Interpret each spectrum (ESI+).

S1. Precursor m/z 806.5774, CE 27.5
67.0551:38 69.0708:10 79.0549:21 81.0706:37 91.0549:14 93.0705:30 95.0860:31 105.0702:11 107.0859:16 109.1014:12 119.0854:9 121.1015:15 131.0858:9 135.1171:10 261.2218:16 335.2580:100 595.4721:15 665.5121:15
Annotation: Small ions: 135.1171 C10H15+, 131.0858 C10H11+, 121.1015 C9H13+, 119.0854 C9H11+, 109.1014 C8H13+, 107.0859 C8H11+, 105.0702 C8H9+, 95.0860 C7H11+, 93.0705 C7H9+, 91.0549 C7H7+, 81.0706 C6H9+, 79.0549 C6H7+.

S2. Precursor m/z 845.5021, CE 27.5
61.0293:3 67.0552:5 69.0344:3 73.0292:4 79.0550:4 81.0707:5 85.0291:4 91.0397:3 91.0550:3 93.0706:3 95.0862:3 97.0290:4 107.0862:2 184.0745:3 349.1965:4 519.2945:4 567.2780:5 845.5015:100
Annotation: Small ions: 107.0862 C8H11+, 97.0290 C5H5O2+, 95.0862 C7H11+, 93.0706 C7H9+, 91.0550 C7H7+, 91.0397 C3H7O3+, 85.0291 C4H5O2+, 81.0707 C6H9+, 79.0550 C6H7+, 73.0292 C3H5O2+.

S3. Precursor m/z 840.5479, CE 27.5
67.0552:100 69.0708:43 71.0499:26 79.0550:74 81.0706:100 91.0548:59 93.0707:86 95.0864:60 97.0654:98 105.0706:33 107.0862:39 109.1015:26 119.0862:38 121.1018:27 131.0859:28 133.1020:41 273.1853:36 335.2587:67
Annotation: Small ions: 133.1020 C10H13+, 131.0859 C10H11+, 121.1018 C9H13+, 119.0862 C9H11+, 109.1015 C8H13+, 107.0862 C8H11+, 105.0706 C8H9+, 97.0654 C6H9O+, 95.0864 C7H11+, 93.0707 C7H9+, 91.0548 C7H7+, 81.0706 C6H9+, 79.0550 C6H7+, 71.0499 C4H7O+.

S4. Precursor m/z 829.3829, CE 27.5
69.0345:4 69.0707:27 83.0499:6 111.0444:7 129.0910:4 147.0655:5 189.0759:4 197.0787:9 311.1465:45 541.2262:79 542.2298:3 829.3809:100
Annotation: Tentative composition C38H62NaO18+. Likely class: Carboxylic acids and derivatives.
Ranked candidates for C38H62O18 [M+Na]+: CCC(C)C(OC(C)=O)C(=O)OC(C(=O)OC(C(=O)OC(C(=O)OC(C(=O)OC1OC(C(=O)O)C(O)C(O)C1O)C(C)CC)C(C)CC)C(C)CC)C(C)CC (in silico) 0.20; other 0.80
Annotated peaks: m/z 829.3809 C38H62NaO18+ (precursor); m/z 541.2262 C24H38NaO12+; m/z 311.1465 C14H24NaO6+; m/z 197.0787 C8H14NaO4+; m/z 189.0759 C8H13O5+; m/z 147.0655 C6H11O4+; m/z 129.0910 C7H13O2+; m/z 111.0444 C6H7O2+; m/z 83.0499 C5H7O+; m/z 69.0707 C5H9+; m/z 69.0345 C4H5O+

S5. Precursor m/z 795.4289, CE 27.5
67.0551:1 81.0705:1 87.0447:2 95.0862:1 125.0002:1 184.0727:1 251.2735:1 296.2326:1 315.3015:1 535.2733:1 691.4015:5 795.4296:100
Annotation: Small ions: 95.0862 C7H11+, 87.0447 C4H7O2+, 81.0705 C6H9+, 67.0551 C5H7+.

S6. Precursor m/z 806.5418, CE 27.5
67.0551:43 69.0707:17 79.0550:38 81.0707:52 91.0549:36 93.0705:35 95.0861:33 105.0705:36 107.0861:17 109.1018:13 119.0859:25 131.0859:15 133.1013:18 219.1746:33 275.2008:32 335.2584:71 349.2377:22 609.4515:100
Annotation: Small ions: 133.1013 C10H13+, 131.0859 C10H11+, 119.0859 C9H11+, 109.1018 C8H13+, 107.0861 C8H11+, 105.0705 C8H9+, 95.0861 C7H11+, 93.0705 C7H9+, 91.0549 C7H7+, 81.0707 C6H9+, 79.0550 C6H7+, 69.0707 C5H9+.

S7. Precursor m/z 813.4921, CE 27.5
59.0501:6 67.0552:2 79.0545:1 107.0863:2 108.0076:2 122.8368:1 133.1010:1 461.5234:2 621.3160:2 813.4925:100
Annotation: A weak lead: PI O-34:6, C43H73O12P, [M+H]+.
Annotated peaks: m/z 813.4925 C43H74O12P+ (precursor); m/z 133.1010 C10H13+; m/z 107.0863 C8H11+; m/z 79.0545 C6H7+; m/z 67.0552 C5H7+; m/z 59.0501 C3H7O+

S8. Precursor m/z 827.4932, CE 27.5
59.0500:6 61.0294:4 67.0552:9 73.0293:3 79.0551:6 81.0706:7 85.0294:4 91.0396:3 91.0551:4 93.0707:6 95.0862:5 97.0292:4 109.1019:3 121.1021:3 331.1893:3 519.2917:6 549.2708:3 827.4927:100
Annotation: Small ions: 121.1021 C9H13+, 109.1019 C8H13+, 97.0292 C5H5O2+, 95.0862 C7H11+, 93.0707 C7H9+, 91.0551 C7H7+, 91.0396 C3H7O3+, 81.0706 C6H9+.

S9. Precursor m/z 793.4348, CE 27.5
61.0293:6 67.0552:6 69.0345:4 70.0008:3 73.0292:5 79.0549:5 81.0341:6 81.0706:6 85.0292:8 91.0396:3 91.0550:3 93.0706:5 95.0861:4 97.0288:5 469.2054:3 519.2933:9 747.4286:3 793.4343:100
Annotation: Small ions: 97.0288 C5H5O2+, 95.0861 C7H11+, 93.0706 C7H9+, 91.0550 C7H7+, 91.0396 C3H7O3+, 85.0292 C4H5O2+, 81.0706 C6H9+, 81.0341 C5H5O+, 79.0549 C6H7+, 73.0292 C3H5O2+.

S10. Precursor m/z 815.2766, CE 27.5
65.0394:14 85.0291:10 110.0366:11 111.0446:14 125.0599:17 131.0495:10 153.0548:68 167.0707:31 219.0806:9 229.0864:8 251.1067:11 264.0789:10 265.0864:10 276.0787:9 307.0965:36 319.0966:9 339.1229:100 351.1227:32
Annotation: Tentative composition C40H47O18+.
Annotated peaks: m/z 351.1227 C21H19O5+; m/z 339.1229 C20H19O5+; m/z 319.0966 C20H15O4+; m/z 307.0965 C19H15O4+; m/z 265.0864 C17H13O3+; m/z 251.1067 C17H15O2+; m/z 229.0864 C14H13O3+; m/z 219.0806 C16H11O+; m/z 167.0707 C9H11O3+; m/z 153.0548 C8H9O3+; m/z 131.0495 C9H7O+; m/z 125.0599 C7H9O2+; m/z 111.0446 C6H7O2+; m/z 110.0366 C6H6O2+•; m/z 85.0291 C4H5O2+; m/z 65.0394 C5H5+

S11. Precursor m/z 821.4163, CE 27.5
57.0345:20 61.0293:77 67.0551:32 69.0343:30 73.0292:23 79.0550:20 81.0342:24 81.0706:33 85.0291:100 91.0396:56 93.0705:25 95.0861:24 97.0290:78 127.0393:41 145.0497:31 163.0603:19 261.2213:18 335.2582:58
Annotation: Tentative composition C39H65O18+.
Annotated peaks: m/z 335.2582 C21H35O3+; m/z 261.2213 C18H29O+; m/z 163.0603 C6H11O5+; m/z 145.0497 C6H9O4+; m/z 127.0393 C6H7O3+; m/z 97.0290 C5H5O2+; m/z 95.0861 C7H11+; m/z 93.0705 C7H9+; m/z 91.0396 C3H7O3+; m/z 85.0291 C4H5O2+; m/z 81.0706 C6H9+; m/z 81.0342 C5H5O+; m/z 79.0550 C6H7+; m/z 73.0292 C3H5O2+; m/z 69.0343 C4H5O+; m/z 67.0551 C5H7+; m/z 61.0293 C2H5O2+; m/z 57.0345 C3H5O+

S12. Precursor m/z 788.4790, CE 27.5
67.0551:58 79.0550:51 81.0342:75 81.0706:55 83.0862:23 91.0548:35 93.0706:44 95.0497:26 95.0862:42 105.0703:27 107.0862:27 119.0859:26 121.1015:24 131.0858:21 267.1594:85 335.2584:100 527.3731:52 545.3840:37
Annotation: Small ions: 131.0858 C10H11+, 121.1015 C9H13+, 119.0859 C9H11+, 107.0862 C8H11+, 105.0703 C8H9+, 95.0862 C7H11+, 95.0497 C6H7O+, 93.0706 C7H9+, 91.0548 C7H7+, 83.0862 C6H11+, 81.0706 C6H9+, 81.0342 C5H5O+, 79.0550 C6H7+.

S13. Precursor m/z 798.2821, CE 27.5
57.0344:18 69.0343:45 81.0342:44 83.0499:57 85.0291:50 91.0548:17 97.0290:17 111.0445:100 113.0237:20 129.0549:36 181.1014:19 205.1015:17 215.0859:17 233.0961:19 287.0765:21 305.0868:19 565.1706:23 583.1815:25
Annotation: Tentative composition C36H48NO19+.
Annotated peaks: m/z 305.0868 C12H17O9+; m/z 287.0765 C12H15O8+; m/z 233.0961 C17H13O+; m/z 215.0859 C17H11+; m/z 205.1015 C16H13+; m/z 181.1014 C14H13+; m/z 129.0549 C6H9O3+; m/z 113.0237 C5H5O3+; m/z 111.0445 C6H7O2+; m/z 97.0290 C5H5O2+; m/z 91.0548 C7H7+; m/z 85.0291 C4H5O2+; m/z 83.0499 C5H7O+; m/z 81.0342 C5H5O+; m/z 69.0343 C4H5O+; m/z 57.0344 C3H5O+

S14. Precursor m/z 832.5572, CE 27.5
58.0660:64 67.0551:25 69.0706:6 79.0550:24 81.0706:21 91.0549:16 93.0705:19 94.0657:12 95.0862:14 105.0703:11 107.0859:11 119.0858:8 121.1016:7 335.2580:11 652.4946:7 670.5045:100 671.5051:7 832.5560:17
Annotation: Mass differences fit C6H10O5 to 670.5045. Small ions: 121.1016 C9H13+, 119.0858 C9H11+, 107.0859 C8H11+, 105.0703 C8H9+, 95.0862 C7H11+, 94.0657 C6H8N+, 93.0705 C7H9+, 91.0549 C7H7+, 81.0706 C6H9+, 79.0550 C6H7+, 69.0706 C5H9+.

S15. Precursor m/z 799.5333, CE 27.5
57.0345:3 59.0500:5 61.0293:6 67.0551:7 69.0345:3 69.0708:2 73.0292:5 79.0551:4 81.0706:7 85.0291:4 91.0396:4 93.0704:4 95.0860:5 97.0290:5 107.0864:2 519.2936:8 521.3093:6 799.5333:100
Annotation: Small ions: 107.0864 C8H11+, 97.0290 C5H5O2+, 95.0860 C7H11+, 93.0704 C7H9+, 91.0396 C3H7O3+, 85.0291 C4H5O2+, 81.0706 C6H9+, 79.0551 C6H7+, 73.0292 C3H5O2+.

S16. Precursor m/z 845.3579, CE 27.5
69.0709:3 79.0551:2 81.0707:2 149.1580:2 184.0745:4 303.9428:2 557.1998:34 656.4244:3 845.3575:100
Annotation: Small ions: 81.0707 C6H9+, 79.0551 C6H7+.

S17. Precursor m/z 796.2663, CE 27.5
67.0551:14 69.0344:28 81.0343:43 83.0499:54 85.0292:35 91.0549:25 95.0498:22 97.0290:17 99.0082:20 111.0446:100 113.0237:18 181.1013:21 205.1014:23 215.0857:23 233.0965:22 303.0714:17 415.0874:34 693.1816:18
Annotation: Tentative composition C36H46NO19+.
Annotated peaks: m/z 693.1816 C35H33O15+ loss of CH13NO4; m/z 415.0874 C17H19O12+; m/z 303.0714 C12H15O9+; m/z 233.0965 C17H13O+; m/z 215.0857 C17H11+; m/z 205.1014 C16H13+; m/z 181.1013 C14H13+; m/z 113.0237 C5H5O3+; m/z 111.0446 C6H7O2+; m/z 99.0082 C4H3O3+; m/z 97.0290 C5H5O2+; m/z 95.0498 C6H7O+; m/z 91.0549 C7H7+; m/z 85.0292 C4H5O2+; m/z 83.0499 C5H7O+; m/z 81.0343 C5H5O+; m/z 69.0344 C4H5O+; m/z 67.0551 C5H7+

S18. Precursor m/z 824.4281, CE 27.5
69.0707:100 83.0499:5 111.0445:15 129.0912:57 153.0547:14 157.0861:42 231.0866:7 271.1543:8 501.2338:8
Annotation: Tentative composition C38H66NO18+.
Annotated peaks: m/z 501.2338 C24H37O11+; m/z 271.1543 C14H23O5+; m/z 231.0866 C10H15O6+; m/z 157.0861 C8H13O3+; m/z 153.0547 C8H9O3+; m/z 129.0912 C7H13O2+; m/z 111.0445 C6H7O2+; m/z 83.0499 C5H7O+; m/z 69.0707 C5H9+

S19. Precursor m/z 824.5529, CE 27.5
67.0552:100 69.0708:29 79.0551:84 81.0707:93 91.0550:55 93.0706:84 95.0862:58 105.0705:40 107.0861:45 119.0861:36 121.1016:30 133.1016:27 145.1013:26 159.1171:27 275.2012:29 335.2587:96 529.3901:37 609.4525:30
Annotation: Small ions: 159.1171 C12H15+, 145.1013 C11H13+, 133.1016 C10H13+, 121.1016 C9H13+, 119.0861 C9H11+, 107.0861 C8H11+, 105.0705 C8H9+, 95.0862 C7H11+, 93.0706 C7H9+, 91.0550 C7H7+, 81.0707 C6H9+, 79.0551 C6H7+.

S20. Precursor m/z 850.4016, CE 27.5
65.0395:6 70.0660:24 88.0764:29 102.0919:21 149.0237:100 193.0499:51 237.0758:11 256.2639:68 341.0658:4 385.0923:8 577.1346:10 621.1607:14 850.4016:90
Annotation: Small ions: 102.0919 C5H12NO+, 88.0764 C4H10NO+.

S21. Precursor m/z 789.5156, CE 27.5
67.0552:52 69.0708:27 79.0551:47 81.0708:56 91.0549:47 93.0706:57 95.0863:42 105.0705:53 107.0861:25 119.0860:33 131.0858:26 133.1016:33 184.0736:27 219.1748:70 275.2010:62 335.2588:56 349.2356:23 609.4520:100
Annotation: Mass differences fit C6H12O6 to 609.4520. Small ions: 133.1016 C10H13+, 131.0858 C10H11+, 119.0860 C9H11+, 107.0861 C8H11+, 105.0705 C8H9+, 95.0863 C7H11+, 93.0706 C7H9+, 91.0549 C7H7+, 79.0551 C6H7+.

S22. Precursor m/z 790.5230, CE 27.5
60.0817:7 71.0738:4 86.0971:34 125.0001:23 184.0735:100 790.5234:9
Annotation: Tentative composition C41H77NO11P+.
Ranked candidates for C41H77NO11P [M+H]+: CCCCCCCCCCCCCCC(=O)OCC(COP(=O)(O)OCC[N+](C)(C)C)OC(=O)CC=CCC1C(O)CC(O)C1C=CC(O)CCCCC 0.10; CCCCCCCCCCCCCCC(=O)OC(COC(=O)CC=CCC1C(O)CC(O)C1C=CC(O)CCCCC)COP(=O)(O)OCC[N+](C)(C)C 0.08; CCCCCCCCCCCCCCCC(=O)OCC(COP(=O)(O)OCC[N+](C)(C)C)OC(=O)CCCCCCCC(C=CC=O)OC1CCCCO1 0.05; other 0.77
Annotated peaks: m/z 790.5234 C41H77NO11P+ (precursor); m/z 184.0735 C5H15NO4P+; m/z 125.0001 C2H6O4P+; m/z 86.0971 C5H12N+; m/z 60.0817 C3H10N+

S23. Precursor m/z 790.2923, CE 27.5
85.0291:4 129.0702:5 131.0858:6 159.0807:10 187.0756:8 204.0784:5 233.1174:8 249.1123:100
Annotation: Small ions: 131.0858 C10H11+, 129.0702 C10H9+.

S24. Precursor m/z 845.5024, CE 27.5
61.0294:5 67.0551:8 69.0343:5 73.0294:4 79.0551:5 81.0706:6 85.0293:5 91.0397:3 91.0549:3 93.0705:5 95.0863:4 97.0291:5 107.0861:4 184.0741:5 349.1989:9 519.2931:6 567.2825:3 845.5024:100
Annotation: Small ions: 107.0861 C8H11+, 97.0291 C5H5O2+, 95.0863 C7H11+, 93.0705 C7H9+, 91.0549 C7H7+, 91.0397 C3H7O3+, 85.0293 C4H5O2+, 81.0706 C6H9+, 79.0551 C6H7+.

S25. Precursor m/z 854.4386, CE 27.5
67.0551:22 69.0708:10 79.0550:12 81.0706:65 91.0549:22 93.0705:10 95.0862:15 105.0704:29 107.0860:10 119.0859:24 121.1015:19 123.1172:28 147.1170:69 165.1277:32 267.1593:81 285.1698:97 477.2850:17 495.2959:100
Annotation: Ion C39H68NO19+, likely [M+NH4]+ of C39H64O19; structure open.
Annotated peaks: m/z 495.2959 C27H43O8+; m/z 477.2850 C27H41O7+; m/z 285.1698 C15H25O5+; m/z 267.1593 C15H23O4+; m/z 165.1277 C11H17O+; m/z 147.1170 C11H15+; m/z 123.1172 C9H15+; m/z 121.1015 C9H13+; m/z 119.0859 C9H11+; m/z 107.0860 C8H11+; m/z 105.0704 C8H9+; m/z 95.0862 C7H11+; m/z 93.0705 C7H9+; m/z 91.0549 C7H7+; m/z 81.0706 C6H9+; m/z 79.0550 C6H7+; m/z 69.0708 C5H9+; m/z 67.0551 C5H7+

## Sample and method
Source given for the study: Euonymus alatus
Instrument: Q Exactive
Title: Reference metabolome of Euonymus alatus, several tissues, redundant spectra removed
